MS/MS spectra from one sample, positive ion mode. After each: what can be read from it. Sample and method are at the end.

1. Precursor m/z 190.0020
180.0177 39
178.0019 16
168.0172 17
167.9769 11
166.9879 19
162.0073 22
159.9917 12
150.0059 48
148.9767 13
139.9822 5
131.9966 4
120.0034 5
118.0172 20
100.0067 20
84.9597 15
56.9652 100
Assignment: Probably not a sample metabolite as such: calcium adduct ion, CaC4H8NO5+. Confidence 0.76. Eluted at 16 s.

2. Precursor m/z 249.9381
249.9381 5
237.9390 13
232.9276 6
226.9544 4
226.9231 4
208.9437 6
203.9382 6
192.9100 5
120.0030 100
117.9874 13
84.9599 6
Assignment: Likely inorganic or metal-containing ion. Confidence 0.80. Eluted at 16 s.

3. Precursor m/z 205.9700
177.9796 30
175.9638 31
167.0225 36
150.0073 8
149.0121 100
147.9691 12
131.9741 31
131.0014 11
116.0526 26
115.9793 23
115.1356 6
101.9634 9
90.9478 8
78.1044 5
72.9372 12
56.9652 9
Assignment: Probably not a sample metabolite as such: iron adduct ion, FeC5H10O3S+. Confidence 0.93. Eluted at 18 s.

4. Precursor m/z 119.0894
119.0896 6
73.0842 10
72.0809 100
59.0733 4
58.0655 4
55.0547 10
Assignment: No formula scored well. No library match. Eluted at 18 s.

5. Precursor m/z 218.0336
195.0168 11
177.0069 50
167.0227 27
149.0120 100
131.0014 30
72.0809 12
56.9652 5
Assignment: Likely metal adduct ion. Confidence 0.84. Eluted at 21 s.

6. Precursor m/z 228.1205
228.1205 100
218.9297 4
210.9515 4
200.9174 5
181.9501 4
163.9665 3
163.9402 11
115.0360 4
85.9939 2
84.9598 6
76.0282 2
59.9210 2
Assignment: Ion formula C9H19NNaO4+; adduct and structure open. Another ion of the same compound would help confirm this. Eluted at 52 s.

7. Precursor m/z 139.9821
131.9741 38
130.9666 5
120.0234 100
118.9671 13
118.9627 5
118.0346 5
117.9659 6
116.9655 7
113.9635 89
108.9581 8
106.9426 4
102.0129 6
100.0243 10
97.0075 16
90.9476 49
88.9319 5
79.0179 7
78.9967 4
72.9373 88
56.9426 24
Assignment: Likely inorganic or metal-containing ion. Confidence 0.80. Eluted at 130 s.

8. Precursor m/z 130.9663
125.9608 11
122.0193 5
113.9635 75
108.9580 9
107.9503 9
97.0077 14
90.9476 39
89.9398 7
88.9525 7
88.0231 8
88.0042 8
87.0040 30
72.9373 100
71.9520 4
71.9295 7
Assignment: Probably not a sample metabolite as such: iron adduct ion, FeC2H5NO2+. Confidence 0.97. Eluted at 206 s.

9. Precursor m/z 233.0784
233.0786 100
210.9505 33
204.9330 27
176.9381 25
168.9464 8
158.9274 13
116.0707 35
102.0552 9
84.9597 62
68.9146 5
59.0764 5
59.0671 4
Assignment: Likely inorganic or metal-containing ion. Confidence 0.80. Eluted at 281 s.

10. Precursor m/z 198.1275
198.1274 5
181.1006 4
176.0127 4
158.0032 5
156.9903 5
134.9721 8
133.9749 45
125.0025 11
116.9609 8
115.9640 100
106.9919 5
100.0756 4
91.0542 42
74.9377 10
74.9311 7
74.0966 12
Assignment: Ion formula C14H16N+; adduct and structure open. A better scan would help confirm this. Some main peaks are unassigned, so the spectrum may be mixed. Eluted at 338 s.

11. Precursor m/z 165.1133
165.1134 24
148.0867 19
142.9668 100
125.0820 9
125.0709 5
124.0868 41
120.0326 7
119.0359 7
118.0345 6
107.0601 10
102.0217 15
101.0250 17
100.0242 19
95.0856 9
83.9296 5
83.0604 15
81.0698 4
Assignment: Ion formula C8H13N4+; adduct and structure open. Some main peaks are unassigned, so the spectrum may be mixed. Eluted at 376 s.

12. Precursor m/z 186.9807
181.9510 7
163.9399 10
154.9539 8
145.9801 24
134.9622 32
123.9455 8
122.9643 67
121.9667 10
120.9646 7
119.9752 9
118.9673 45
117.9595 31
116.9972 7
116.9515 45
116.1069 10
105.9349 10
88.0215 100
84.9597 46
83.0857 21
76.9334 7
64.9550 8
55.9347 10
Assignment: Likely inorganic or metal-containing ion. Confidence 0.80. Eluted at 420 s.

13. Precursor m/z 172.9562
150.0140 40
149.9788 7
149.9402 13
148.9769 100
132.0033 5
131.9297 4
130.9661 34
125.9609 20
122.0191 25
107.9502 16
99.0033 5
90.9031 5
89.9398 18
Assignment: Likely inorganic or metal-containing ion. Confidence 0.80. Eluted at 424 s.

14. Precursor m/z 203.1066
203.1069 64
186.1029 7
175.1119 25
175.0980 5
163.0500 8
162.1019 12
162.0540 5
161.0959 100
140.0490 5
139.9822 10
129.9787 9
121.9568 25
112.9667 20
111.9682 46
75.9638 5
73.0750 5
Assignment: Tentative composition C13H15O2+. Confidence 0.56. Eluted at 441 s.
Peak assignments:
161.0959 C11H13O+ (loss of C2H2O)
175.1119 C12H15O+ (loss of CO)
203.1069 precursor

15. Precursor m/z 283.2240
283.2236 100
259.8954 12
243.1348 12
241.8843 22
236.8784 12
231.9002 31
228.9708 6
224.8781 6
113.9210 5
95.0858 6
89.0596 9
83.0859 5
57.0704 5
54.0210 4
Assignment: No formula scored well. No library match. Eluted at 454 s.

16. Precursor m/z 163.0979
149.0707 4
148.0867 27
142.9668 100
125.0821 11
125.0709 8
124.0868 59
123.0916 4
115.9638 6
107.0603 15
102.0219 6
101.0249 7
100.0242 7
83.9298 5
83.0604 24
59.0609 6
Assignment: Tentative composition C8H11N4+. The call may need more than this one scan. Eluted at 463 s.

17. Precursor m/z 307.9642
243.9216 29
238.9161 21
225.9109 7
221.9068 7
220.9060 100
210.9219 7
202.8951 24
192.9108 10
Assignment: Likely inorganic or metal-containing ion. Confidence 0.80. Eluted at 486 s.

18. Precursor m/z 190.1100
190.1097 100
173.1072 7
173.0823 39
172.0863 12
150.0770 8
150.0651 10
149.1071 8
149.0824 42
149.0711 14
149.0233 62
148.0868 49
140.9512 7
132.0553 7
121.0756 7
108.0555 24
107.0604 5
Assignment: Mass differences fit NH3 to 173.0823. No formula scored well. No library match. Eluted at 488 s.

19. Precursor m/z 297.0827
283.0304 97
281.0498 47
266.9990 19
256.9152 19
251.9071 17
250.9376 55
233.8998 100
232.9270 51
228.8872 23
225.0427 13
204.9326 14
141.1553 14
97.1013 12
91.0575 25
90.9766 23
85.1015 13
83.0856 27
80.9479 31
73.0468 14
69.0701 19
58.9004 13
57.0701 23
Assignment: Likely metal adduct ion. Confidence 0.72. Eluted at 496 s.

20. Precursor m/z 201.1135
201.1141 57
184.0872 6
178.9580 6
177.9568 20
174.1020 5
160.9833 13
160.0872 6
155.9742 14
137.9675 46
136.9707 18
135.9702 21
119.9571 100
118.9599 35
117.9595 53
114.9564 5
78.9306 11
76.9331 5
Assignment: Likely inorganic or metal-containing ion. Confidence 0.80. Eluted at 499 s.

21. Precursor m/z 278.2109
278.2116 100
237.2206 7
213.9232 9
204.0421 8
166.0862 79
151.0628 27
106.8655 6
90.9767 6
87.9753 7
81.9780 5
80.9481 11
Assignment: [M+H]+ of C17H27NO2; best candidate, uncertain: 2-Ethylhexyl 4-(dimethylamino)benzoate, CCCCC(CC)COC(=O)c1ccc(N(C)C)cc1. Class: Benzene and substituted derivatives. A better scan would help confirm this. Confidence 0.57. Eluted at 503 s.
Peak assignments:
151.0628 C8H9NO2+•
166.0862 C9H12NO2+
278.2116 precursor
Structure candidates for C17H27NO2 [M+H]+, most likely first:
2-Ethylhexyl 4-(dimethylamino)benzoate, CCCCC(CC)COC(=O)c1ccc(N(C)C)cc1: 57%
Terbucarb, CNC(=O)Oc1c(C(C)(C)C)cc(C)cc1C(C)(C)C: 31%
not listed: 12%

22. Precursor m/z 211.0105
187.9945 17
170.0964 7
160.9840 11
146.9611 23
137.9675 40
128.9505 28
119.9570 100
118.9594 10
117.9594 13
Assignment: Likely inorganic or metal-containing ion. Confidence 0.80. Eluted at 517 s.

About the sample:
Source given for the study: food fermentation metagenome
Instrument: Q Exactive
Preparation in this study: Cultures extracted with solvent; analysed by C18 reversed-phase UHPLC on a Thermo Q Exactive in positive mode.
Method: C18 RP-UHPLC positive, Q Exactive
Title: cheese cultures - Jan 2018
MassIVE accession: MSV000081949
